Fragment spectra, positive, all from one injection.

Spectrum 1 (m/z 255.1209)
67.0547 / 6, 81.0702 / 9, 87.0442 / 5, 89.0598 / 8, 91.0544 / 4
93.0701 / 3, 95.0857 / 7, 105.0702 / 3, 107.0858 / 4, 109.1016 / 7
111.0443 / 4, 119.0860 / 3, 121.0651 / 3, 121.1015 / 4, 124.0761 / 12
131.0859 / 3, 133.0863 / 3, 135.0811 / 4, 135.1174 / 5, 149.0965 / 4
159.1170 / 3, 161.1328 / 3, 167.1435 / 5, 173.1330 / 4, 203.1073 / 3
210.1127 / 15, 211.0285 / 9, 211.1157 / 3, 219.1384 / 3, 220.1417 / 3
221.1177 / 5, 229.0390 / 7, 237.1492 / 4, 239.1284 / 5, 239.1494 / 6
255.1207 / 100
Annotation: Small ions: 124.0761 C7H10NO+, 89.0598 C4H9O2+, 81.0702 C6H9+. Commonly read as 89.0598 (polyethylene glycol unit), though other structures fit. No confident formula. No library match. RT = 3.0 min

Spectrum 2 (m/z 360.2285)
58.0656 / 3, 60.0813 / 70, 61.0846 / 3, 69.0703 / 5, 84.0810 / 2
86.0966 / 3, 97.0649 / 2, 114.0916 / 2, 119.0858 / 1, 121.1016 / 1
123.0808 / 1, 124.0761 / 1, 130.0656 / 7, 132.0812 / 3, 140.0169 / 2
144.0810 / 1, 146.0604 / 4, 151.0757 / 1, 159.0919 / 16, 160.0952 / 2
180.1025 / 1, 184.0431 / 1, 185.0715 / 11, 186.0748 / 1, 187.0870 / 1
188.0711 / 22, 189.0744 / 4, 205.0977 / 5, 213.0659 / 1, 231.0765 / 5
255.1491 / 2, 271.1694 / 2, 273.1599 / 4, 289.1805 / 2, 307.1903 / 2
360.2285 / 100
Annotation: Peaks explained: 188.0711 C11H10NO2+, 159.0919 C10H11N2+, 60.0813 C3H10N+. Ion C20H30N3O3+, likely [M]+ of C20H30N3O3; structure open. RT = 2.8 min

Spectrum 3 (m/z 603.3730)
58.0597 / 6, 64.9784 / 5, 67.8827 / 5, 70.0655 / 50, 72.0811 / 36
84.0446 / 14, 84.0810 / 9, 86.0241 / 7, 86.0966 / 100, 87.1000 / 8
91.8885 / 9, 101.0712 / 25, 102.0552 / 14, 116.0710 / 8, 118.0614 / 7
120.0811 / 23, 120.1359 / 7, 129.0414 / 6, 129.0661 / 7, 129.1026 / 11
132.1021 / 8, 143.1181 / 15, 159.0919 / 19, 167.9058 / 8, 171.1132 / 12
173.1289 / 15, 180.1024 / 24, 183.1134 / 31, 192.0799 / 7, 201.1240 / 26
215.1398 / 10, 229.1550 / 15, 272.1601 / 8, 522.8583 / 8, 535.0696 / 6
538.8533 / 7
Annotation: Ion C27H51N6O9+, likely [M+H]+ of C27H50N6O9; structure open. A better scan would help confirm this. RT = 2.9 min

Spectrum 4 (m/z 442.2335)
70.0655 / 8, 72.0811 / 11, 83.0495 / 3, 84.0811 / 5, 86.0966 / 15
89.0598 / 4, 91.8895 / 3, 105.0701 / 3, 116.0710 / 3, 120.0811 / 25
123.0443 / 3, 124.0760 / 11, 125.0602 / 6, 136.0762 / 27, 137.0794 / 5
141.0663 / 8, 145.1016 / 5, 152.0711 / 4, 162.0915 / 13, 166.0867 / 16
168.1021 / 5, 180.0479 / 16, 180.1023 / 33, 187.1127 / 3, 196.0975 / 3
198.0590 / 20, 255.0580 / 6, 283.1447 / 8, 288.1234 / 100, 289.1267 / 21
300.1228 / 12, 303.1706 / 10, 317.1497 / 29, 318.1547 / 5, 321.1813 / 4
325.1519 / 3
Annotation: Fragments: 317.1497 C17H21N2O4+, 288.1234 C16H18NO4+, 180.1023 C10H14NO2+, 166.0867 C9H12NO2+, 136.0762 C8H10NO+, 120.0811 C8H10N+. Tentatively Tyr-Phe-Leu, CC(C)CC(NC(=O)C(Cc1ccccc1)NC(=O)C(N)Cc1ccc(O)cc1)C(=O)O or a related isomer (C24H31N3O5, [M+H]+). RT = 3.0 min.
Structure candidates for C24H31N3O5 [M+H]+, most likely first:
  Tyr-Phe-Leu, CC(C)CC(NC(=O)C(Cc1ccccc1)NC(=O)C(N)Cc1ccc(O)cc1)C(=O)O (9%)
  Tyr-Leu-Phe, CC(C)CC(NC(=O)C(N)Cc1ccc(O)cc1)C(=O)NC(Cc1ccccc1)C(=O)O (8%)
  Phe-Tyr-Leu, CC(C)CC(NC(=O)C(Cc1ccc(O)cc1)NC(=O)C(N)Cc1ccccc1)C(=O)O (6%)
  Leu-Tyr-Phe, CC(C)CC(N)C(=O)NC(Cc1ccc(O)cc1)C(=O)NC(Cc1ccccc1)C(=O)O (5%)
  not listed (72%)

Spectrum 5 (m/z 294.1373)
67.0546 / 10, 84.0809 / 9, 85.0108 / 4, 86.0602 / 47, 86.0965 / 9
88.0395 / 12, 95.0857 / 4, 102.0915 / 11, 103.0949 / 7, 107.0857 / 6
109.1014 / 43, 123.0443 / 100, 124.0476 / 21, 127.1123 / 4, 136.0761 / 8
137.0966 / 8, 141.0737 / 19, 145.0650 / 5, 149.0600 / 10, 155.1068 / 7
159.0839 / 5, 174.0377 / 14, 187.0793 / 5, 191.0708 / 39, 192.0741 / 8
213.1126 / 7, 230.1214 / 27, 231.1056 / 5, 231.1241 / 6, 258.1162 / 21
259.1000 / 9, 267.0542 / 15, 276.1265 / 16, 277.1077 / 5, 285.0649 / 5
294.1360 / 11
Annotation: Precursor loses H2O to 276.1265, 2 H2O to 258.1162, CH2O2 + H2O to 230.1214. Fragments: 123.0443 C7H7O2+, 109.1014 C8H13+, 86.0602 C4H8NO+. Ion C12H24NO5S+, likely [M+H]+ of C12H23NO5S; structure open. RT = 2.7 min

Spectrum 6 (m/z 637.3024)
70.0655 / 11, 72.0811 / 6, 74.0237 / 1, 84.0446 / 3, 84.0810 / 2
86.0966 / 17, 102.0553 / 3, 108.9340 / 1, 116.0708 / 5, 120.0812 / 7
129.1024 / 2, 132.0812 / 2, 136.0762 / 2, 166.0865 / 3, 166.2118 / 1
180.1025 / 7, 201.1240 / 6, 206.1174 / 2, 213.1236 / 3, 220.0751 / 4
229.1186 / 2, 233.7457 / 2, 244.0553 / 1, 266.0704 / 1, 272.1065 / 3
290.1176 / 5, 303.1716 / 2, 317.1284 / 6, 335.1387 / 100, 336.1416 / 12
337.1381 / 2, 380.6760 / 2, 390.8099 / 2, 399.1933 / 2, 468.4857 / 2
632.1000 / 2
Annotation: Small ions: 120.0812 C8H10N+, 86.0966 C5H12N+, 70.0655 C4H8N+. Commonly read as 86.0966 (leucine or isoleucine immonium), though other structures fit. No confident formula. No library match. RT = 2.8 min

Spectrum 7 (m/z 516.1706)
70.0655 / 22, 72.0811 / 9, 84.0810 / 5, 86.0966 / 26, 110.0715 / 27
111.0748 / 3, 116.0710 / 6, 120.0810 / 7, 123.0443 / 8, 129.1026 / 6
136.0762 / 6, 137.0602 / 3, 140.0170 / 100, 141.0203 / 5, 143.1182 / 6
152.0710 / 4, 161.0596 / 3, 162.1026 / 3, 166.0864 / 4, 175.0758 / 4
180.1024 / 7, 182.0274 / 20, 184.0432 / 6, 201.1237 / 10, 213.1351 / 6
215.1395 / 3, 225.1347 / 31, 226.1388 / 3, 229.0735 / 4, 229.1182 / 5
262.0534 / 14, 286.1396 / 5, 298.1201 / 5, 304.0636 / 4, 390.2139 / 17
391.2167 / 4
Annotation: Small ions: 110.0715 C5H8N3+, 86.0966 C5H12N+, 70.0655 C4H8N+. Commonly read as 110.0715 (histidine immonium), 86.0966 (leucine or isoleucine immonium), 70.0655 (proline immonium), though other structures fit. Formula candidates: C27H26N5O4S+ 0.30. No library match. RT = 2.9 min

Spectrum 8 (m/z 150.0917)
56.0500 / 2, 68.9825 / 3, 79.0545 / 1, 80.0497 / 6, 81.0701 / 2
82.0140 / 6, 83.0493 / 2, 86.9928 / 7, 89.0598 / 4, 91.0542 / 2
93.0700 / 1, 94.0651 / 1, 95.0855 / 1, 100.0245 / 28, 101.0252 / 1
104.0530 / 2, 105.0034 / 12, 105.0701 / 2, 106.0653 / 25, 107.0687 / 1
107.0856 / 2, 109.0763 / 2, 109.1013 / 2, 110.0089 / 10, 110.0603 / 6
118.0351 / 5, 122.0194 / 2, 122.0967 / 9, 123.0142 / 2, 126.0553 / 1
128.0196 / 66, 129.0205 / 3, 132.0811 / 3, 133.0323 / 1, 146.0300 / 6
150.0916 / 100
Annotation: Precursor loses CO to 122.0967. Best ion formula, uncertain: C9H12NO+. May be an in-source fragment. RT = 2.8 min

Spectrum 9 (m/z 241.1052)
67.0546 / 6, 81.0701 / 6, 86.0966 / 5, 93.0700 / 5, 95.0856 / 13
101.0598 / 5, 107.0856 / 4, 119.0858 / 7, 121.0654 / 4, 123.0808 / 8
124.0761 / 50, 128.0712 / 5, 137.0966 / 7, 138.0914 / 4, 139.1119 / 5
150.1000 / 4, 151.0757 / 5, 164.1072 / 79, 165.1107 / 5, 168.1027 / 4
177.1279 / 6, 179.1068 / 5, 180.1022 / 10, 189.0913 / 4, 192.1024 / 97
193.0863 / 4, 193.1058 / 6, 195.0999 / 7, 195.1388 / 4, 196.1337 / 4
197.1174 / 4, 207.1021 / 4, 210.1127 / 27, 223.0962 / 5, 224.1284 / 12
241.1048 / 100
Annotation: Small ions: 164.1072 C10H14NO+, 124.0761 C7H10NO+, 95.0856 C7H11+. No confident formula. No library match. RT = 2.8 min

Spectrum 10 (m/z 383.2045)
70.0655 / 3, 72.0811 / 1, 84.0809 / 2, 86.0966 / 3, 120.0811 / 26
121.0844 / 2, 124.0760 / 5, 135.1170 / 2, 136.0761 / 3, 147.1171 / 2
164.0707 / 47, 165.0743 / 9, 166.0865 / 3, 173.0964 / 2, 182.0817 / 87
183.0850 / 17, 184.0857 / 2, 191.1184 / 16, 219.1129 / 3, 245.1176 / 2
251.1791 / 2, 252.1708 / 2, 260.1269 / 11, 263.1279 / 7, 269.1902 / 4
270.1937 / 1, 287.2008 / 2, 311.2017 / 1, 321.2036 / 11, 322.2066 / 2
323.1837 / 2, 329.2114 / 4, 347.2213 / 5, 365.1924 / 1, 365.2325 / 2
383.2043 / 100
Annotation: Small ions: 124.0760 C7H10NO+, 120.0811 C8H10N+. Commonly read as 120.0811 (phenylalanine immonium), though other structures fit. No confident formula. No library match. RT = 2.9 min

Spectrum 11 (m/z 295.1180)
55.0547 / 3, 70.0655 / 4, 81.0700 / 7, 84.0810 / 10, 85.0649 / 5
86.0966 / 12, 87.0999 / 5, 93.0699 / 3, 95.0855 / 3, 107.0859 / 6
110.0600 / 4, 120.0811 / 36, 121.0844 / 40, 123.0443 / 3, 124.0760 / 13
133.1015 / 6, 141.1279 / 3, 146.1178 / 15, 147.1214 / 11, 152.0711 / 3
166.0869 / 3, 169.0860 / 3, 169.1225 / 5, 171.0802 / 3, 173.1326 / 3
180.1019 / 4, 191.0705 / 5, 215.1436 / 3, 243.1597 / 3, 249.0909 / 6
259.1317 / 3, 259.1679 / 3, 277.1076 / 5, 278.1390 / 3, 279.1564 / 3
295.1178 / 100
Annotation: Precursor loses H2O to 277.1076. Small ions: 146.1178 C7H16NO2+, 124.0760 C7H10NO+, 120.0811 C8H10N+. Commonly read as 120.0811 (phenylalanine immonium), though other structures fit. No confident formula. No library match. RT = 3.0 min

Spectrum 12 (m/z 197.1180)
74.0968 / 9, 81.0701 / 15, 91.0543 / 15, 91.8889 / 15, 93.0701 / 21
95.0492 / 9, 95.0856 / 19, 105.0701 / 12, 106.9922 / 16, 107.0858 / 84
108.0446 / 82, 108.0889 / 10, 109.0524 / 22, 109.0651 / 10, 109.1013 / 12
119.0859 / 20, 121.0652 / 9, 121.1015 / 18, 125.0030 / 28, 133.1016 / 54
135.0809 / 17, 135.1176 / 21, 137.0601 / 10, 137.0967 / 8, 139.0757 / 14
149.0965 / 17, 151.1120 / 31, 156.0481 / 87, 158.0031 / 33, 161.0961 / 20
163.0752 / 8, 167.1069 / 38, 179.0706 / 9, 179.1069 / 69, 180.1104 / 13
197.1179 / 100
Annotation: Precursor loses H2O to 179.1069, CH2O to 167.1069, CH2O2 to 151.1120, CH2O2 + H2O to 133.1016. Best ion formula, uncertain: C11H17O3+. A better scan would help confirm this. RT = 2.8 min.
Structure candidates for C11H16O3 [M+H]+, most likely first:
  Loliolide, CC1(C)CC(O)CC2(C)OC(=O)C=C12 (15%)
  not listed (85%)

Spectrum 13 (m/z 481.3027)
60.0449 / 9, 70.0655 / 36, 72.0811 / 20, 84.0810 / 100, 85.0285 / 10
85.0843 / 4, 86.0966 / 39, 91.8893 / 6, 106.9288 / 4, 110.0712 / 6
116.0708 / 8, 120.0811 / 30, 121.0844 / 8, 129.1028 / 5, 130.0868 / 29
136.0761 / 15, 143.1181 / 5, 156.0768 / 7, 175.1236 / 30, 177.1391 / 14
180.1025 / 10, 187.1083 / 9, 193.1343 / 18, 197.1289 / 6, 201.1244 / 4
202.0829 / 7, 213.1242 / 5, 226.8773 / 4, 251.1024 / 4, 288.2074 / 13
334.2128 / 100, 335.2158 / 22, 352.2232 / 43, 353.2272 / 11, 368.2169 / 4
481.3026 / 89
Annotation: Small ions: 86.0966 C5H12N+, 84.0810 C5H10N+, 70.0655 C4H8N+. Commonly read as 86.0966 (leucine or isoleucine immonium), 84.0810 (lysine or pipecolate immonium), 70.0655 (proline immonium), though other structures fit. Formula candidates: C24H41N4O6+ 0.34. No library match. RT = 2.7 min

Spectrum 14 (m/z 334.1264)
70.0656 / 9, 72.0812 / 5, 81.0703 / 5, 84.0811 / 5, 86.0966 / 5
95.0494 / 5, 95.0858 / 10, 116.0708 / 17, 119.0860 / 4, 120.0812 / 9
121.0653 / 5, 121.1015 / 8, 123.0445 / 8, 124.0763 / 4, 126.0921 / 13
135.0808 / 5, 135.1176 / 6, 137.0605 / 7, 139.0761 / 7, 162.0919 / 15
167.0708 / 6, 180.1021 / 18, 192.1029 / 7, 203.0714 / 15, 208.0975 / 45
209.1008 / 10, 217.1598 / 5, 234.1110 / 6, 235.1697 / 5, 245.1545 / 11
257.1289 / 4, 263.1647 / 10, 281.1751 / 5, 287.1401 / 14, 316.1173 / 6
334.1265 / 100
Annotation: Precursor loses H2O to 316.1173. Best ion formula, uncertain: C15H21NNaO6+. RT = 3.0 min

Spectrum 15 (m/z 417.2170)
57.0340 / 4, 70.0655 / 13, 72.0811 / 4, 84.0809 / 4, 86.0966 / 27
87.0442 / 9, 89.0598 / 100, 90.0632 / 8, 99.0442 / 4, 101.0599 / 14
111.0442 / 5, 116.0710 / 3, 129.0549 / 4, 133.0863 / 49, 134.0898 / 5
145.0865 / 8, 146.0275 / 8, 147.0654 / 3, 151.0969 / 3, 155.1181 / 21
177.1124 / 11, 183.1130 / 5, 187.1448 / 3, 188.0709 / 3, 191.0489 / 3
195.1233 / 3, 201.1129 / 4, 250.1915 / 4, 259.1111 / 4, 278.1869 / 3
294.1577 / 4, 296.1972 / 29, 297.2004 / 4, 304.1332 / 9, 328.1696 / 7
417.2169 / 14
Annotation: The ion is C18H33N4O5S+. A better scan would help confirm this. RT = 2.8 min

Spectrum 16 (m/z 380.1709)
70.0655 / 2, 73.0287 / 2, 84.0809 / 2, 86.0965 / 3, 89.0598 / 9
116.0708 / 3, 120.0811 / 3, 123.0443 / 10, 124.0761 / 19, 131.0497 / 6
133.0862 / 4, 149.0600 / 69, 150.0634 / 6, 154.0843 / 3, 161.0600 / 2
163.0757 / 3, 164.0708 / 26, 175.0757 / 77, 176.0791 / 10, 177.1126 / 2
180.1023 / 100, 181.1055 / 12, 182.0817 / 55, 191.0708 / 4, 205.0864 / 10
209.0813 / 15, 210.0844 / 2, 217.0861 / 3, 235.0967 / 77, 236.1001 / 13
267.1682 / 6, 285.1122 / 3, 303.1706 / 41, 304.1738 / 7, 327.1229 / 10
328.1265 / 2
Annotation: Peaks explained: 235.0967 C13H15O4+, 180.1023 C10H14NO2+, 175.0757 C11H11O2+, 149.0600 C9H9O2+. Best ion formula, uncertain: C19H26NO7+. RT = 2.9 min

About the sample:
Organism: Homo sapiens
Acquired on: Q Exactive
Preparation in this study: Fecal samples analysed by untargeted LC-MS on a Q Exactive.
Clinical group: inflammatory bowel disease
Material: feces
Project: IBD Stool Samples Metabolomics
